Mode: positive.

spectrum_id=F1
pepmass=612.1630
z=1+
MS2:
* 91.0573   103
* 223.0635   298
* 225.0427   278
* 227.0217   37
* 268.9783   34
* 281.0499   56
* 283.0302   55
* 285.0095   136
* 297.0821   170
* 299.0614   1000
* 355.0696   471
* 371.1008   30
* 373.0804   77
Reads as siloxane background ion. (p = 0.95). Retention time: 10.7 min.

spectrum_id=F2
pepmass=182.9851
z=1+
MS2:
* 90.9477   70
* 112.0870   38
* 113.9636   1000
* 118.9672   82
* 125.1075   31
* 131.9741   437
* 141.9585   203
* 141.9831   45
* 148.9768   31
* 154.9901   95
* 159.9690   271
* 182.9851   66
Reads as inorganic or metal-containing ion. A better scan would help confirm this. (p = 0.78). Retention time: 10.7 min.

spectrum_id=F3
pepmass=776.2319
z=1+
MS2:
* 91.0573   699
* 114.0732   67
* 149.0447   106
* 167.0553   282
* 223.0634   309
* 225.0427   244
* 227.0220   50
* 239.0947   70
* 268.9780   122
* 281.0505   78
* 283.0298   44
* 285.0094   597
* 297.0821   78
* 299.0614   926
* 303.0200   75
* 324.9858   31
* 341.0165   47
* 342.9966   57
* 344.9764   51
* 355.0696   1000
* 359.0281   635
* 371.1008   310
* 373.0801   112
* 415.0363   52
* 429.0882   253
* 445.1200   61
Reads as siloxane background ion. (p = 0.95). Retention time: 10.7 min.

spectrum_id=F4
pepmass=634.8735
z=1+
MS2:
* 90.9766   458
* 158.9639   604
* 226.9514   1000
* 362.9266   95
Reads as inorganic or metal-containing ion. (p = 0.80). Retention time: 10.7 min.

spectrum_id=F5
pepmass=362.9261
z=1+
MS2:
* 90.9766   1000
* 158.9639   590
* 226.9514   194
Reads as inorganic or metal-containing ion. (p = 0.80). Retention time: 10.7 min.

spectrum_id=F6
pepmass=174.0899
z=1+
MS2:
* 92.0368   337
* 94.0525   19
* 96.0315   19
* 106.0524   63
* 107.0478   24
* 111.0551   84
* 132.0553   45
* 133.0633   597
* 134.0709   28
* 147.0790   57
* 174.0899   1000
Fragments with one fitting formula: 132.0553 C7H6N3+. No confident formula. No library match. Retention time: 10.8 min.

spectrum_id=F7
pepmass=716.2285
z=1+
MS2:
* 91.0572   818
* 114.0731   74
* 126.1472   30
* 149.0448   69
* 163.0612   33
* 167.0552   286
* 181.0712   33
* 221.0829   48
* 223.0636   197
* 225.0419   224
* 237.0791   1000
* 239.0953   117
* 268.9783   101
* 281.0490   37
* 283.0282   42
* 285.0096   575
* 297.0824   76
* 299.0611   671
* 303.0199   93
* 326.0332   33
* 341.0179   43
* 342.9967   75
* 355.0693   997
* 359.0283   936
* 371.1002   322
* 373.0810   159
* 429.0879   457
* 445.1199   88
Reads as siloxane background ion. (p = 0.95). Retention time: 10.9 min.

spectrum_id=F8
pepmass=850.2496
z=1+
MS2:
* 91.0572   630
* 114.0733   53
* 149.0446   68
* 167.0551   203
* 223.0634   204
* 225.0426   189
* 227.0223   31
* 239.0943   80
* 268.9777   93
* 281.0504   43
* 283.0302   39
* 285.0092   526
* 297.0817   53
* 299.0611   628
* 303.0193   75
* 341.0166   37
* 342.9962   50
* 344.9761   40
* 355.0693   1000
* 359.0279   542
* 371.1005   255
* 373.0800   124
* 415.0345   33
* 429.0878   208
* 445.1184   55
Reads as siloxane background ion. (p = 0.95). Retention time: 10.9 min.

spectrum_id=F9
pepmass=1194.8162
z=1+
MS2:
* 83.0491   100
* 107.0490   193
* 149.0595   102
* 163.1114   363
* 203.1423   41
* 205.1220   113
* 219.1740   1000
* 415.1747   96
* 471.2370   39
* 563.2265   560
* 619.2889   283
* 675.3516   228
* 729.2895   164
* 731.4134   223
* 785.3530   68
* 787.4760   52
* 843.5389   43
[M+NH4]+ of C73H108O12, probably Antioxidant 1010, CC(C)(C)c1cc(CCC(=O)OCC(COC(=O)CCc2cc(C(C)(C)C)c(O)c(C(C)(C)C)c2)(COC(=O)CCc2cc(C(C)(C)C)c(O)c(C(C)(C)C)c2)COC(=O)CCc2cc(C(C)(C)C)c(O)c(C(C)(C)C)c2)cc(C(C)(C)C)c1O. (p = 0.85). Retention time: 10.9 min.
Structure candidates for C73H108O12 [M+NH4]+, most likely first: Antioxidant 1010, CC(C)(C)c1cc(CCC(=O)OCC(COC(=O)CCc2cc(C(C)(C)C)c(O)c(C(C)(C)C)c2)(COC(=O)CCc2cc(C(C)(C)C)c(O)c(C(C)(C)C)c2)COC(=O)CCc2cc(C(C)(C)C)c(O)c(C(C)(C)C)c2)cc(C(C)(C)C)c1O: 0.85 | none of these: 0.15
Fragment ions: 843.5389 C52H75O9+ | 787.4760 C48H67O9+ | 785.3530 C45H53O12+ | 731.4134 C44H59O9+ | 729.2895 C41H45O12+ | 675.3516 C40H51O9+ | 415.1747 C23H27O7+ | 219.1740 C15H23O+ from *Cc1cc(C(C)(C)C)c(O)c(C(C)(C)C)c1 | 205.1220 C13H17O2+ | 203.1423 C14H19O+ | 163.1114 C11H15O+ | 149.0595 C9H9O2+ | 107.0490 C7H7O+ hydroxybenzyl | 83.0491 C5H7O+

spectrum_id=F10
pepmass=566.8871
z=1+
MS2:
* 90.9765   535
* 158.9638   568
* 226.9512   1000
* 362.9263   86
Reads as inorganic or metal-containing ion. (p = 0.80). Retention time: 10.9 min.

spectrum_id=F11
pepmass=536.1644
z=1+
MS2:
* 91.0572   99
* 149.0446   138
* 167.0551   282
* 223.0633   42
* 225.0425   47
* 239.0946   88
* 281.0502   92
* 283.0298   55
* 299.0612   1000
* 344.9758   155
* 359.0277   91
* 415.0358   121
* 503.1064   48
Reads as siloxane background ion. (p = 0.95). Retention time: 11.0 min.

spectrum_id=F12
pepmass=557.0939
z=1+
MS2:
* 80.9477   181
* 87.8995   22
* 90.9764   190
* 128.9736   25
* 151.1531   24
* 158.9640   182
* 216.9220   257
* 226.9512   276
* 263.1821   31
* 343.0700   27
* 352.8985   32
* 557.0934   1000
Reads as inorganic or metal-containing ion. (p = 0.80). Retention time: 11.0 min.

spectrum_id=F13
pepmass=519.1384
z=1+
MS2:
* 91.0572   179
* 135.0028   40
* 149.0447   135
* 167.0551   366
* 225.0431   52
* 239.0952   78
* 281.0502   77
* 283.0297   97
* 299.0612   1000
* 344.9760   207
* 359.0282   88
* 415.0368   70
Reads as siloxane background ion. (p = 0.95). Retention time: 11.0 min.

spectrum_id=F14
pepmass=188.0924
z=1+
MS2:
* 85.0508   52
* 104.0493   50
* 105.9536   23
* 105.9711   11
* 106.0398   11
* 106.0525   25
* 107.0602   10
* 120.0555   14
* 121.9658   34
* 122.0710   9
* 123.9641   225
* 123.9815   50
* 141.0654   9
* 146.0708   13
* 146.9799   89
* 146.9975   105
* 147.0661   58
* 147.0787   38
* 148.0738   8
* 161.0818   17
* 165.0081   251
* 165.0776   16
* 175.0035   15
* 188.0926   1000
Ion formula probably C9H10N5+. This spectrum alone may not be enough to confirm it. Retention time: 11.0 min.

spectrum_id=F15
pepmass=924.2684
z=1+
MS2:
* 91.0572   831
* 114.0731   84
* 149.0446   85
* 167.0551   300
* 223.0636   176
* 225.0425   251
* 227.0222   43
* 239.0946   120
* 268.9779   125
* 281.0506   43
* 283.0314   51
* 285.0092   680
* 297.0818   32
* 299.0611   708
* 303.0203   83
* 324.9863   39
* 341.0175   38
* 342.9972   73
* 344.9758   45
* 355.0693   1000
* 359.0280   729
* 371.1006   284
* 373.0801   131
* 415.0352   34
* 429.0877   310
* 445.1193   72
Reads as siloxane background ion. (p = 0.95). Retention time: 11.2 min.

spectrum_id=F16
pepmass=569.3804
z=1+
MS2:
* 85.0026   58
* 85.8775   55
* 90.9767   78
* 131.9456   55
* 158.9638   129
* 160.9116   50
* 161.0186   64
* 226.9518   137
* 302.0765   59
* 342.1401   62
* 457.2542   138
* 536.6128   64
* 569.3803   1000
Ion formula C33H54NaO6+; adduct and structure open. Another ion of the same compound would help confirm this. Retention time: 11.2 min.

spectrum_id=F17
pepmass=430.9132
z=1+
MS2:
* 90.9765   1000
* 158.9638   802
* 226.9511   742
Reads as salt cluster ion (C6H6O12Na7+). (p = 0.84). Retention time: 11.3 min.

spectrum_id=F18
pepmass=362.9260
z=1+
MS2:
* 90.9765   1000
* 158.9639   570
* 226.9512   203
Reads as inorganic or metal-containing ion. (p = 0.80). Retention time: 11.3 min.

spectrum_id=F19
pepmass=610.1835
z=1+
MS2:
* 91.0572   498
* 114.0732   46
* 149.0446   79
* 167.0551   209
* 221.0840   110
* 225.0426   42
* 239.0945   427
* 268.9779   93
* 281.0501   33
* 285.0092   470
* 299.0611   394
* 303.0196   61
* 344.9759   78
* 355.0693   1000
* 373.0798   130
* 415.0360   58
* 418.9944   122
Reads as siloxane background ion. (p = 0.95). Retention time: 11.3 min.

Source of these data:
MS platform: Q Exactive
Material: NIH natural product standard mixture
Treatment: post-column water (control)
Dataset: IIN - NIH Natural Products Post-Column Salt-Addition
Keywords: NIH Natural Product Library, MS/MS, Salt Adducts, Ion Identity Networking
